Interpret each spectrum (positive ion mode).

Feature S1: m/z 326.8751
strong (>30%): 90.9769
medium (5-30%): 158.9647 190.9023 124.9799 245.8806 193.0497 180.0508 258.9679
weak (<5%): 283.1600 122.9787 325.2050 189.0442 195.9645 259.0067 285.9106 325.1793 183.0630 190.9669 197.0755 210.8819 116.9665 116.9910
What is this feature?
Likely inorganic or metal-containing ion. Estimated probability 0.80. Elutes at 10.2 min.

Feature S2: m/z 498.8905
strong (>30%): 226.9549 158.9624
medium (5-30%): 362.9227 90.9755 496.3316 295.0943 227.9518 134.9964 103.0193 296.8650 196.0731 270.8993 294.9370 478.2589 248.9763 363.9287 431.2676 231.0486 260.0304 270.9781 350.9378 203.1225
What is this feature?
Likely inorganic or metal-containing ion. Estimated probability 0.80. Elutes at 10.1 min.

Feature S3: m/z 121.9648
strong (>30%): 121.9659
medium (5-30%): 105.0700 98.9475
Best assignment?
Likely inorganic or metal-containing ion. A better scan would help confirm this. Estimated probability 0.55. Elutes at 10.1 min.

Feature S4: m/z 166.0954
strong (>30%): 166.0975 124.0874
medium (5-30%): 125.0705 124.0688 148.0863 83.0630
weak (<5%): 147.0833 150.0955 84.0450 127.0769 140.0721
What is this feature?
Ion C8H12N3O+, likely [M+H]+ of C8H11N3O; structure open. Estimated probability 0.88. Elutes at 10.0 min.
Chance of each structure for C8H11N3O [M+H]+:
- CC(=O)Nc1ccc(C)c(N)n1 (in silico), p=0.08
- CC(=O)Nc1cc(C)cc(N)n1 (in silico), p=0.04
- CC(=O)Nc1nc(N)ccc1C (in silico), p=0.03
- other, p=0.85

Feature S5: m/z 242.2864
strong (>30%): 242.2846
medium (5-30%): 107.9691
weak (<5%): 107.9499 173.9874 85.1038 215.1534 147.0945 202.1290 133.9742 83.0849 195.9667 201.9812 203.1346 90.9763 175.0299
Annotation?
The ion is C16H36N+. A better scan would help confirm this. Elutes at 9.9 min.

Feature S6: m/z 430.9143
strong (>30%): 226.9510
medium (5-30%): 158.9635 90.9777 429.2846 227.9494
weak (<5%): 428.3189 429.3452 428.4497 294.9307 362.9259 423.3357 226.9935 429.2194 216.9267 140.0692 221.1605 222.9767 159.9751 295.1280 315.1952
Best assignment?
Likely inorganic or metal-containing ion. Estimated probability 0.80. Elutes at 10.2 min.

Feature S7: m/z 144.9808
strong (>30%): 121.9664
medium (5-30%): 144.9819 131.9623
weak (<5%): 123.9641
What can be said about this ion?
Likely inorganic or metal-containing ion. Estimated probability 0.80. Elutes at 10.2 min.

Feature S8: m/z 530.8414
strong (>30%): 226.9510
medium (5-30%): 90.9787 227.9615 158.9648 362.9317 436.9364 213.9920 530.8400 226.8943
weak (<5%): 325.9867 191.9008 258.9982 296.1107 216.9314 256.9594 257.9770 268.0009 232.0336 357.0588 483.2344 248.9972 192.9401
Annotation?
Likely salt cluster ion: C5H9O12Cl2Na7K+. A better scan would help confirm this. Estimated probability 0.82. Elutes at 9.9 min.

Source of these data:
Organism: Homo sapiens
Mass spectrometer: impact
Preparation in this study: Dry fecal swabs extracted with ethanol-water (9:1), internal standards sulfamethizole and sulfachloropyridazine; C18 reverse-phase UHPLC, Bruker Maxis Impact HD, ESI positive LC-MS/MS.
Material: feces
Extract: ethanol-water (9:1)
Method: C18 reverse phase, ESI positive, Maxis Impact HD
Time: day 2
Clinical group: healthy
Title: Malawi Legume Study
